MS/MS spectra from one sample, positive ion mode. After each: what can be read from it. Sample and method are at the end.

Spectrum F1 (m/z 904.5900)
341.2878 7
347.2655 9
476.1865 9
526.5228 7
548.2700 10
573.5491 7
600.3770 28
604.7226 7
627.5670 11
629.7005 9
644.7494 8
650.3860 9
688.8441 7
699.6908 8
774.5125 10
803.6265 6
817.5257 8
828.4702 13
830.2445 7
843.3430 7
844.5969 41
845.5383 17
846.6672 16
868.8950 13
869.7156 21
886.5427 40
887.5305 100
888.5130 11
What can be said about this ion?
Ion formula probably C47H87NO13P+. This scan alone may not settle the call. RT 16.9 min.

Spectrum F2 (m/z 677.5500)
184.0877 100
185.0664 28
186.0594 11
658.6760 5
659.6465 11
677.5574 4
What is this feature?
Likely inorganic or metal-containing ion. This scan alone may not settle the call. Estimated probability 0.66. RT 15.9 min.

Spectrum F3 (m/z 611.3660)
443.1786 13 C28H28O3P+ loss of C12H24
499.2415 100 C32H36O3P+ loss of C8H16
555.3046 25 C36H44O3P+ loss of C4H8
What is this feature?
Ion formula probably C40H52O3P+. Likely class: Benzene and substituted derivatives. Estimated probability 0.66. RT 16.4 min.
Chance of each structure for C40H51O3P [M+H]+: CC(C)(C)c1ccc(OP(Oc2ccc(-c3ccccc3)cc2)Oc2ccc(C(C)(C)C)cc2C(C)(C)C)c(C(C)(C)C)c1 (in silico), p=0.10; none of these, p=0.90

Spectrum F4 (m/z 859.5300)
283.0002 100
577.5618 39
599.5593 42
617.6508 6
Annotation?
Likely formula C43H81O13P ([M+Na]+, ion C43H81NaO13P+). Likely class: Glycerophospholipids. This scan alone may not settle the call. Estimated probability 0.85. RT 16.7 min.

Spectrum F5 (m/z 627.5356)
91.0542 19 C7H7+
93.0699 12 C7H9+
95.0856 29 C7H11+
97.1012 10 C7H13+
105.0700 17 C8H9+
107.0858 8 C8H11+
109.1014 19 C8H13+
111.1171 6 C8H15+
117.0702 7 C9H9+
119.0858 23 C9H11+
121.1015 9 C9H13+
123.1172 11 C9H15+
131.0860 9 C10H11+
133.1016 19 C10H13+
135.1173 4 C10H15+
137.1330 5 C10H17+
145.1019 5 C11H13+
147.1174 9 C11H15+
157.1016 5 C12H13+
161.1331 5 C12H17+
171.1174 5 C13H15+
175.1488 5 C13H19+
203.1802 21 C15H23+
267.2692 6 C18H35O+
269.2271 6 C20H29+
341.3063 100 C21H41O3+
395.3167 10 C24H43O4+
627.5369 37 C41H71O4+ precursor
Identity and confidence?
Ion formula probably C41H71O4+. RT 17.0 min.

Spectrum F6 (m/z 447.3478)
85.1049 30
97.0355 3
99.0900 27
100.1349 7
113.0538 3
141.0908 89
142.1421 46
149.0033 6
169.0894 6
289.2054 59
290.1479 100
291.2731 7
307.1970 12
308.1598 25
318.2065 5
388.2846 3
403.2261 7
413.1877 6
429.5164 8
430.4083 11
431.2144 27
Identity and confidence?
Ion formula probably C28H47O4+. Some main peaks are unassigned, so the spectrum may be mixed. RT 15.8 min.

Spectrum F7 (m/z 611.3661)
443.1783 14 C28H28O3P+ loss of C12H24
499.2414 100 C32H36O3P+ loss of C8H16
555.3042 22 C36H44O3P+ loss of C4H8
Identity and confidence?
Ion formula probably C40H52O3P+. Likely class: Benzene and substituted derivatives. Estimated probability 0.66. RT 15.9 min.
Chance of each structure for C40H51O3P [M+H]+: CC(C)(C)c1ccc(OP(Oc2ccc(-c3ccccc3)cc2)Oc2ccc(C(C)(C)C)cc2C(C)(C)C)c(C(C)(C)C)c1 (in silico), p=0.10; none of these, p=0.90

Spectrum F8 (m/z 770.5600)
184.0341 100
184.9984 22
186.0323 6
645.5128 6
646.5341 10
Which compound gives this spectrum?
Ion formula probably C43H79NO8P+. The selected precursor is its M+2 isotope peak. RT 17.7 min.

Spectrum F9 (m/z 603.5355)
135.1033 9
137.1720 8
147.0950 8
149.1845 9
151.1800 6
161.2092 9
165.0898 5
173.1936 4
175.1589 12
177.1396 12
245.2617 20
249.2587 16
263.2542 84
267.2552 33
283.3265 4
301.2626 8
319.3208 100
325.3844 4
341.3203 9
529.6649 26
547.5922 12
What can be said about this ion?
Ion formula probably C39H71O4+. This scan alone may not settle the call. RT 17.3 min.

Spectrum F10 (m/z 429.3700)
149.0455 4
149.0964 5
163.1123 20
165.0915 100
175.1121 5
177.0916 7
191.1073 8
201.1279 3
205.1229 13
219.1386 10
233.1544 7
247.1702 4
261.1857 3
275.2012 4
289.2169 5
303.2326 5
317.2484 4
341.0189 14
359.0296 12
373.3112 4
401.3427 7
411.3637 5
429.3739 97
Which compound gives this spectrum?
Fragments with one fitting formula: 163.1123 C11H15O+, 149.0964 C10H13O+. Tentative formulas, best first: C24H49N2O4+ 0.20. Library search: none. RT 16.4 min.

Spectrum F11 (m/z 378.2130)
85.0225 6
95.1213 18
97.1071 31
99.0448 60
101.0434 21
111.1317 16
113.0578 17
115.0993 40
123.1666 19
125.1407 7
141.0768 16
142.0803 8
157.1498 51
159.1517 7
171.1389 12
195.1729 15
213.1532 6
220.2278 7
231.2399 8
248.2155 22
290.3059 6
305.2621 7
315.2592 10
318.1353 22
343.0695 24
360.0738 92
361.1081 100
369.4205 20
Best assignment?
Ion formula probably C17H32NO8+. This scan alone may not settle the call. RT 16.1 min.

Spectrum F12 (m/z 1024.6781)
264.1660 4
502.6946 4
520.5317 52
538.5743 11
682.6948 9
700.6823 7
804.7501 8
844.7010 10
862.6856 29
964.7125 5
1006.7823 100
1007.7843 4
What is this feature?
Ion formula probably C52H98NO18+. This scan alone may not settle the call. Some main peaks are unassigned, so the spectrum may be mixed. RT 17.7 min.

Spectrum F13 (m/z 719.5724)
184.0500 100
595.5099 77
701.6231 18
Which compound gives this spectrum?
Ion formula probably C39H80N2O7P+. This scan alone may not settle the call. Estimated probability 0.75. RT 17.5 min.

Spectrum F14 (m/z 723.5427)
146.9823 13 C2H5NaO4P+
500.4842 3
540.4769 100
664.4694 32 C36H68NNaO6P+ loss of C3H9N
Annotation?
A weak lead: SM 34:2;O2, C39H77N2O6P, [M+Na]+. Estimated probability 0.54. RT 16.5 min.

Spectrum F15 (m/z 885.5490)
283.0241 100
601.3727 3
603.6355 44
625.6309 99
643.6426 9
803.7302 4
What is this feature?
A weak lead: PI 36:2, C45H83O13P, [M+Na]+. This scan alone may not settle the call. Estimated probability 0.59. RT 17.3 min.

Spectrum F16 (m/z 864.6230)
478.3312 5
479.3859 6
493.4209 4
524.3353 7
525.4170 4 C31H57O6+
555.2272 5
603.7202 4
605.6179 9
643.5958 18
644.6689 7
682.7388 4
722.8531 8
723.5075 5 C38H75O10S+ loss of C8H15NO
725.3003 6
726.0815 7
733.1708 4
752.6451 4
778.2939 4
780.6692 8
788.5153 4
805.5715 18
806.6767 23
807.6255 100
809.5596 11
828.8846 5
829.6616 6
847.7213 40
848.7193 13
What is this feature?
Ion formula probably C46H90NO11S+. This scan alone may not settle the call. Estimated probability 0.74. RT 17.3 min.

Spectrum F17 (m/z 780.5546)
184.0612 100 C8H10NO4+
596.6093 6
719.5890 4
720.5496 40 C43H77O6P+•
721.5495 15
What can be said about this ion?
Probably PC 36:5, C44H78NO8P, as [M+H]+. Estimated probability 0.83. RT 17.1 min.

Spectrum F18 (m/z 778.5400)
146.9823 49 C2H5NaO4P+
573.4893 28 C37H65O4+
595.4719 100
719.4645 58 C39H69NaO8P+ loss of C3H9N
778.5378 33 C42H78NNaO8P+ precursor
Annotation?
Ion formula probably C42H78NNaO8P+. Likely class: Glycerophospholipids. Estimated probability 0.51. RT 17.4 min.

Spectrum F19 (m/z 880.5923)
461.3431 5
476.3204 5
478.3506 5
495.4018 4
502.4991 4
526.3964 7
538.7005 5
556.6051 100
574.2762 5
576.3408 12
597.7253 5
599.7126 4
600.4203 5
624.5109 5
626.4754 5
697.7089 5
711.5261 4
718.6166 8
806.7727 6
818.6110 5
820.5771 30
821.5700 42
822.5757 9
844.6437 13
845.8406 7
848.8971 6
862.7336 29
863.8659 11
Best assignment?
Ion formula probably C45H87NO13P+. This scan alone may not settle the call. RT 17.2 min.

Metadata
Organism: Homo sapiens
Acquired on: LTQ Velos ETD
Clinical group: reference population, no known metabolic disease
Method: LC-MS/MS lipidomics positive mode
Material: blood plasma
Data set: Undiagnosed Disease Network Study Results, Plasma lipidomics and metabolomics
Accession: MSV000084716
